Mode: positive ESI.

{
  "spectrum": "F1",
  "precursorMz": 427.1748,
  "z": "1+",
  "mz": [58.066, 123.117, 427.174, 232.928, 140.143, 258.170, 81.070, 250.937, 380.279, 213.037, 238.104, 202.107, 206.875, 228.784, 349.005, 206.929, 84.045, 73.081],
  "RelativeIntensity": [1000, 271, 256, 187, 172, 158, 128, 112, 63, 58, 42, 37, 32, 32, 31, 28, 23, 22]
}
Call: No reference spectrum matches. No formula scored well. By mass alone: 140.143 C9H18N+, 123.117 C9H15+, 81.070 C6H9+, 58.066 C3H8N+. tR 181 s.

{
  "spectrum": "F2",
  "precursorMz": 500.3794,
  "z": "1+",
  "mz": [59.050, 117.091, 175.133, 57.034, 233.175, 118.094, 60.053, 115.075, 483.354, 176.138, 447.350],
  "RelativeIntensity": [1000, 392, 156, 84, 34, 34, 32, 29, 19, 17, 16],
  "ion": ["C3H7O+", "C6H13O2+", "C9H19O3+", "C3H5O+", "", "", "", "", "", "", ""]
}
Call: [M+NH4]+ of C24H50O9, probably PPG (8), CC(O)COC(C)COC(C)COC(C)COC(C)COC(C)COC(C)COC(C)CO. Class: Organooxygen compounds. Estimated probability 0.72. tR 186 s.
Possible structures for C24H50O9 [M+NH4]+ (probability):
PPG (8), CC(O)COC(C)COC(C)COC(C)COC(C)COC(C)COC(C)COC(C)CO: 0.72
CC(O)COC(C)COC(C)COC(C)COCC(C)OCC(C)OCC(C)OCC(C)O: 0.06
none of these: 0.22

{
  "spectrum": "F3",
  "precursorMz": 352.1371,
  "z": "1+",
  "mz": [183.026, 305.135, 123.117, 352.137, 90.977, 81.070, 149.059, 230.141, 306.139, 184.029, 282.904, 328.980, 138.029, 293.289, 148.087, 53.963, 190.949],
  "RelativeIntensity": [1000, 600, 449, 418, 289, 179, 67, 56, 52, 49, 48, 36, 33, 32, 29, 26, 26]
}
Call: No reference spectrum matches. No formula scored well. By mass alone: 123.117 C9H15+, 81.070 C6H9+. tR 182 s.

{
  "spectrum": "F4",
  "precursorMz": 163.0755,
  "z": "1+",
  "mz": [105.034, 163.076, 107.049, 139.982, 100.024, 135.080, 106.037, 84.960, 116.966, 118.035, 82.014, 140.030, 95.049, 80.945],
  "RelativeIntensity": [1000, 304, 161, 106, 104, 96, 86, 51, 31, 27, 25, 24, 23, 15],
  "ion": ["C7H5O+ (loss of C3H6O)", "C10H11O2+ precursor", "C7H7O+ (loss of C3H4O)", "", "", "C9H11O+ (loss of CO)", "", "", "", "", "", "", "", ""]
}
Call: Composition C10H11O2+; not identified further. A better scan would help confirm this. Estimated probability 0.98. tR 182 s.
Possible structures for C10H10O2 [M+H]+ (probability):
Allyl benzoate, C=CCOC(=O)c1ccccc1: 0.43
Benzoylacetone, CC(=O)CC(=O)c1ccccc1: 0.16
none of these: 0.41

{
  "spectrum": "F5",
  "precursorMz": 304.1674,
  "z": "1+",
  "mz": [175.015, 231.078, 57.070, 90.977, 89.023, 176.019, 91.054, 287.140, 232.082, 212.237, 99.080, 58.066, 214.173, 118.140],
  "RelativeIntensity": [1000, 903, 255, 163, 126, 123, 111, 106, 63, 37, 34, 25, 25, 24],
  "ion": ["C6H8O4P+ (loss of C8H19N)", "C10H16O4P+ (loss of C4H11N)", "C4H9+", "", "", "", "C7H7+", "C14H24O4P+ (loss of NH3)", "", "", "", "", "", ""]
}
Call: Likely formula C14H23O4P ([M+NH4]+, ion C14H27NO4P+). A better scan would help confirm this. Estimated probability 0.90. tR 184 s.
Possible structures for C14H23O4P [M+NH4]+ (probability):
dibutyl phenyl phosphate, CCCCOP(=O)(OCCCC)Oc1ccccc1: 0.09
(2,4-ditert-butylphenyl) dihydrogen phosphate, CC(C)(C)c1ccc(OP(=O)(O)O)c(C(C)(C)C)c1: 0.08
(3,5-ditert-butylphenyl) dihydrogen phosphate, CC(C)(C)c1cc(OP(=O)(O)O)cc(C(C)(C)C)c1: 0.05
none of these: 0.78

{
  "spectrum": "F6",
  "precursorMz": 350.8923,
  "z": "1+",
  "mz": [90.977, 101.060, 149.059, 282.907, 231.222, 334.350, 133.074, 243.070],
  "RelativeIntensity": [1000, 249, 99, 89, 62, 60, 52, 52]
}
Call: Reads as inorganic or metal-containing ion. A better scan would help confirm this. Estimated probability 0.70. tR 176 s.

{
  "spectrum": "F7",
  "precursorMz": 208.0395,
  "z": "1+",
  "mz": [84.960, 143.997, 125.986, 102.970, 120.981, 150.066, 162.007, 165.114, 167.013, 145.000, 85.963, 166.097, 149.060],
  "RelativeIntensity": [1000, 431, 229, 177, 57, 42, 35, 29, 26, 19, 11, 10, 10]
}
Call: Reads as calcium adduct ion (CaC7H10N3O2+). Estimated probability 0.80. tR 180 s.

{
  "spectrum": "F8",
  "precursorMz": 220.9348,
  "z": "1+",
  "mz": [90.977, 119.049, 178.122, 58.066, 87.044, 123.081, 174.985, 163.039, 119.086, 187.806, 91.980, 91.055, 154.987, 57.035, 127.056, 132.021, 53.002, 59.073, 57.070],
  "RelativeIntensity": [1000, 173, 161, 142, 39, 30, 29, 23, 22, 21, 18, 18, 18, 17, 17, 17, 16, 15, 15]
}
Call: Reads as inorganic or metal-containing ion. A better scan would help confirm this. Estimated probability 0.77. tR 175 s.

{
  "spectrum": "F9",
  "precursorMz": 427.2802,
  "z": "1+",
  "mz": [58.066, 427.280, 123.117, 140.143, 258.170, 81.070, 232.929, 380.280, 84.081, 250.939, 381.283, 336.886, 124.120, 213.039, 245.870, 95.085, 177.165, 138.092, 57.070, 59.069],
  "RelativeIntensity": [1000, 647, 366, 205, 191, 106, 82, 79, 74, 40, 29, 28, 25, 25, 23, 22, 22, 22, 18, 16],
  "ion": ["C3H8N+", "C22H39N2O6+ precursor", "C9H15+", "C9H18N+", "C13H24NO4+ (loss of C9H15NO2)", "C6H9+", "", "", "C5H10N+", "", "", "", "", "", "", "", "", "", "", ""]
}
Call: Likely formula C22H38N2O6 ([M+H]+, ion C22H39N2O6+). Estimated probability 0.76. tR 182 s.

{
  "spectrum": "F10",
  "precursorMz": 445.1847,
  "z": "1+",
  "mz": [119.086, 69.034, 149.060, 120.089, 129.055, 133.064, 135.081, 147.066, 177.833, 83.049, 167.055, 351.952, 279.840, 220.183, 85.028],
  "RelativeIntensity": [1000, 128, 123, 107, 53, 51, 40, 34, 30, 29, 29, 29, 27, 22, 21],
  "ion": ["C9H11+", "C4H5O+", "C9H9O2+", "", "C6H9O3+", "C9H9O+", "", "", "", "", "", "", "", "", ""]
}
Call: Likely formula C24H28O8 ([M+H]+, ion C24H29O8+). A better scan would help confirm this. Estimated probability 0.70. tR 186 s.

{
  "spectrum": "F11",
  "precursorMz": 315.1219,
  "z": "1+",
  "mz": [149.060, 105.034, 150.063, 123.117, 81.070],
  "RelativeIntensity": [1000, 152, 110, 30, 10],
  "ion": ["C9H9O2+ (loss of C9H10O3)", "C7H5O+ benzoyl", "", "", ""]
}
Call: [M+H]+ of C18H18O5, probably Diethylene glycol dibenzoate, O=C(OCCOCCOC(=O)c1ccccc1)c1ccccc1. Estimated probability 0.84. tR 182 s.
Possible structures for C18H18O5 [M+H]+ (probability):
Diethylene glycol dibenzoate, O=C(OCCOCCOC(=O)c1ccccc1)c1ccccc1: 0.84
none of these: 0.16

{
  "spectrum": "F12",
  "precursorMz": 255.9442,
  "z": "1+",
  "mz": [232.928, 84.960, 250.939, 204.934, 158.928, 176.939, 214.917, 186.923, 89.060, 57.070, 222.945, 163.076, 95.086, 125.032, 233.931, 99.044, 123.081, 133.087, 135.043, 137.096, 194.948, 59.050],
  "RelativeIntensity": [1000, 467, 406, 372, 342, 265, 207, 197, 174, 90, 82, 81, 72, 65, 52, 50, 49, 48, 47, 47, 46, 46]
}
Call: Reads as inorganic or metal-containing ion. Estimated probability 0.80. tR 180 s.

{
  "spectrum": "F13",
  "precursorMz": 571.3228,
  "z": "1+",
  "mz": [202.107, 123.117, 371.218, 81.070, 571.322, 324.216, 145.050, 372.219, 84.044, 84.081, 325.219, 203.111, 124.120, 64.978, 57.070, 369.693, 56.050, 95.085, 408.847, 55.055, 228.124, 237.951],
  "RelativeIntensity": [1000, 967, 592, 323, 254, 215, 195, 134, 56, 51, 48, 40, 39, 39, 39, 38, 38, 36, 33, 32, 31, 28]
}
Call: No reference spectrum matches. No formula scored well. By mass alone: 123.117 C9H15+, 84.081 C5H10N+, 84.044 C4H6NO+, 81.070 C6H9+. tR 183 s.

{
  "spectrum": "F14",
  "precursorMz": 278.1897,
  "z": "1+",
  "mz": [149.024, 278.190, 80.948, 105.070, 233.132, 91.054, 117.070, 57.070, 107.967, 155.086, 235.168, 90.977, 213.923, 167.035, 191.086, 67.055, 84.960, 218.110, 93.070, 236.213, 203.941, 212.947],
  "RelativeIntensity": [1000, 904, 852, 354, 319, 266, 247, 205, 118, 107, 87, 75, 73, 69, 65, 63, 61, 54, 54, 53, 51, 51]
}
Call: Composition C20H24N+; not identified further. tR 174 s.

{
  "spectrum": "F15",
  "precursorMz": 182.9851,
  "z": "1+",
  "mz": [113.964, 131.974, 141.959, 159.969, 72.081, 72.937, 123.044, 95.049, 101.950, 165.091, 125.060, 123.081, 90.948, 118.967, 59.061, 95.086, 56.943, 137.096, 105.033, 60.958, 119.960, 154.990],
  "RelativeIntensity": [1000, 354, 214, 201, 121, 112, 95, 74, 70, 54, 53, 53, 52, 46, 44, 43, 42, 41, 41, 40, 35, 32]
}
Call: Reads as inorganic or metal-containing ion. Estimated probability 0.80. tR 188 s.

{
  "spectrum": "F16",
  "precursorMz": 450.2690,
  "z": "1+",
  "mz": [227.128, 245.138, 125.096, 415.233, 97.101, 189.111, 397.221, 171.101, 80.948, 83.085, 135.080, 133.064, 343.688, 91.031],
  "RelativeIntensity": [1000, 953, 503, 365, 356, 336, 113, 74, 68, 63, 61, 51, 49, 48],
  "ion": ["C12H19O4+", "C12H21O5+", "C8H13O+", "C21H35O8+ (loss of H2O + NH3)", "C7H13+", "C9H17O4+", "C21H33O7+ (loss of 2 H2O + NH3)", "C9H15O3+", "", "C6H11+", "C9H11O+", "C9H9O+", "", ""]
}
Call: Ion formula probably C21H40NO9+. tR 184 s.

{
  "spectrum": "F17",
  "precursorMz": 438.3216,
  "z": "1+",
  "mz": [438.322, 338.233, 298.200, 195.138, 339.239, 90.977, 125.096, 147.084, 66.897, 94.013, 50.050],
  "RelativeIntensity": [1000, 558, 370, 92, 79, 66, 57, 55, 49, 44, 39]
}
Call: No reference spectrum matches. Candidate ion formulas, none certain: C25H44NO5+, score 0.81. Assuming C25H44NO5+: fragment formulas: 338.233 C19H32NO4+, 298.200 C16H28NO4+, 195.138 C12H19O2+, 125.096 C8H13O+, 94.013 CH4NO4+. tR 175 s.

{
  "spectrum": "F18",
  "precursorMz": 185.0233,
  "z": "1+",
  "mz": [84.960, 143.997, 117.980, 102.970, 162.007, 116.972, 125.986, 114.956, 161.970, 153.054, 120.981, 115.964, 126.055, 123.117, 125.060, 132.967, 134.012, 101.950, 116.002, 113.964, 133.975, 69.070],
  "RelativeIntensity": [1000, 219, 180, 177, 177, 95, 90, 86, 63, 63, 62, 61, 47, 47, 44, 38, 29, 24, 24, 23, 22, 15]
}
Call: Reads as inorganic or metal-containing ion. Estimated probability 0.80. tR 178 s.

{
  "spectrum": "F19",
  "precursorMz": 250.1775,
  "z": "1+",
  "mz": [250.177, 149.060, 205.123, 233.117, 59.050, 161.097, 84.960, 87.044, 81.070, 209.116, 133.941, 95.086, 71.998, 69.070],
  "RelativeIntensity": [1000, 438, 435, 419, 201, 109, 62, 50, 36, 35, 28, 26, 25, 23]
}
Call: Composition C13H25NNaO2+; not identified further. This ion alone may not settle the call. Some main peaks are unassigned, so the spectrum may be mixed. tR 189 s.

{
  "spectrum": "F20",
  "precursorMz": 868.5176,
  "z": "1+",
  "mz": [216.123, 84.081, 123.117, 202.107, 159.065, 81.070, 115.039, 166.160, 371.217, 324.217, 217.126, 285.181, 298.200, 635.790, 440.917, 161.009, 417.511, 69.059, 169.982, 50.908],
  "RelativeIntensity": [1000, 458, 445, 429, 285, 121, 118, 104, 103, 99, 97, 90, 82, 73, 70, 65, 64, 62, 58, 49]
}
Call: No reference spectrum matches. No formula scored well. By mass alone: 166.160 C11H20N+, 123.117 C9H15+, 115.039 C5H7O3+, 84.081 C5H10N+, 81.070 C6H9+. tR 184 s.

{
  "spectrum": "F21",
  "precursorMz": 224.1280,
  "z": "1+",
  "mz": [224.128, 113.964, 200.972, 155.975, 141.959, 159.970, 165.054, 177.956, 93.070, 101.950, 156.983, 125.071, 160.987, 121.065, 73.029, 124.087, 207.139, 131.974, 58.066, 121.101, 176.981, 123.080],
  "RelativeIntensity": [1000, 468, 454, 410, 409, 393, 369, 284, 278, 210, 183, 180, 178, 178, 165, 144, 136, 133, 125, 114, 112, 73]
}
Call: Ion formula probably C12H18NO3+. A better scan would help confirm this. Some main peaks are unassigned, so the spectrum may be mixed. tR 174 s.

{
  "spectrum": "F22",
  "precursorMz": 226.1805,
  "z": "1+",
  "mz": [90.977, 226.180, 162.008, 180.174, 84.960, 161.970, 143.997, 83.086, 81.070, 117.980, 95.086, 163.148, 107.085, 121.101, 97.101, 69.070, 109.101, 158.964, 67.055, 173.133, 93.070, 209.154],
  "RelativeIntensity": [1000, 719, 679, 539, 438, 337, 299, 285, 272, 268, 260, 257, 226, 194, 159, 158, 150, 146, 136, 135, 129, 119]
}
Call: Ion formula probably C13H24NO2+. A better scan would help confirm this. tR 176 s.

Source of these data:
MS platform: Q Exactive
Study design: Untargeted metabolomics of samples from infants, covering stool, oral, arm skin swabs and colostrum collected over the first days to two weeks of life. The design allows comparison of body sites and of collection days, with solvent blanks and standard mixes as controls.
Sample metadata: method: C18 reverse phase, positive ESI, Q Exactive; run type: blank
Tags: SEED, untargeted metabolomics, fecal
